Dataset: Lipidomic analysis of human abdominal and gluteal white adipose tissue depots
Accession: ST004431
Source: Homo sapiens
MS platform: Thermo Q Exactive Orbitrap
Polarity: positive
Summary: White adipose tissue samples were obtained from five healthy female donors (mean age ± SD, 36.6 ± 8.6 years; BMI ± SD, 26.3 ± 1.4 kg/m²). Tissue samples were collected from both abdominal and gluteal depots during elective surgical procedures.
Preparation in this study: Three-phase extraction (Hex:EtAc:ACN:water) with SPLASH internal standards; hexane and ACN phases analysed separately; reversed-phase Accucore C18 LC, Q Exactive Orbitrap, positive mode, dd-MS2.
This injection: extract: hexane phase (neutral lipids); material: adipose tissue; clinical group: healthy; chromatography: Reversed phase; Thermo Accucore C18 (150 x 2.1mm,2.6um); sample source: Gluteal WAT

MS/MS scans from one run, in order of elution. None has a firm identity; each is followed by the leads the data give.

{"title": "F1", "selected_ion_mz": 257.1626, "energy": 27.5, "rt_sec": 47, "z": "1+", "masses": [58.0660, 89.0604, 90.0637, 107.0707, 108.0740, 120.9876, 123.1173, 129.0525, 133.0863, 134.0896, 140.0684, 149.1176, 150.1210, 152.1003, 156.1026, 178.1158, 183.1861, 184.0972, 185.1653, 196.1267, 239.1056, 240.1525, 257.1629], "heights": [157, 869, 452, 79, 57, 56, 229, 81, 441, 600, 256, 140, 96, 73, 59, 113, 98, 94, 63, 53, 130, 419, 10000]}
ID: Low-mass fragments fit 156.1026 C8H14NO2+, 107.0707 C4H11O3+, 58.0660 C3H8N+.

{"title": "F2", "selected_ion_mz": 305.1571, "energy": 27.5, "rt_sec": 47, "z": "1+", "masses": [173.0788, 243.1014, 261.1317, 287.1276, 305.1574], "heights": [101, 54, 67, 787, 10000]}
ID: Ion formula C12H26NaO7+; adduct and structure open.

{"title": "F3", "selected_ion_mz": 316.2119, "energy": 27.5, "rt_sec": 48, "z": "1+", "masses": [58.0660, 62.0609, 81.0705, 87.0447, 96.9652, 102.0919, 115.0394, 123.1173, 128.1074, 133.0499, 159.0656, 170.0816, 176.0920, 180.8945, 183.1132, 184.1693, 216.1234, 246.1127, 274.1078, 316.2123], "heights": [382, 596, 409, 288, 269, 10000, 353, 2751, 301, 214, 358, 298, 801, 262, 1005, 204, 2891, 264, 857, 5649], "assignment": ["", "C2H8NO+", "C6H9+", "", "", "C5H12NO+", "", "", "", "", "", "", "C7H14NO4+", "", "", "", "C10H18NO4+", "", "", "precursor"]}
ID: [M+H]+ of C16H29NO5; a weak lead is COC(=O)CCC(=O)OCCN1C(C)(C)CC(O)CC1(C)C or something close to it.
Candidates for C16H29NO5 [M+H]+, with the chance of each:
  COC(=O)CCC(=O)OCCN1C(C)(C)CC(O)CC1(C)C: 40%
  C=C(CC(=O)OC)OOCCN1C(C)(C)CC(O)CC1(C)C: 16%
  none of these: 44%
